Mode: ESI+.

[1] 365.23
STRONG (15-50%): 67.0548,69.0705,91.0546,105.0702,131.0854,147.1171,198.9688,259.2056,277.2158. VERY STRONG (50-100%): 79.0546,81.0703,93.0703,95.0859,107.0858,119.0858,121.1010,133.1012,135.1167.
Fragments with one fitting formula: 147.1171 C11H15+, 131.0854 C10H11+, 119.0858 C9H11+, 107.0858 C8H11+, 105.0702 C8H9+, 95.0859 C7H11+, 93.0703 C7H9+, 91.0546 C7H7+, 81.0703 C6H9+, 79.0546 C6H7+, 69.0705 C5H9+, 67.0548 C5H7+. Commonly read as 91.0546 (benzyl or tropylium), though other structures fit. No confident formula. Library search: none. Observed at 4.0 min.

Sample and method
Source: Euphorbiaceae
Instrument: Q-Exactive Plus
Preparation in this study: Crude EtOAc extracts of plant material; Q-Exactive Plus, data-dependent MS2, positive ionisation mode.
Material: plant crude extract
Setting: New Caledonia
Method: Q-Exactive Plus, ddMS2, positive mode
Extract: ethyl acetate
Data set: New Caledonian Euphorbiaceae part1
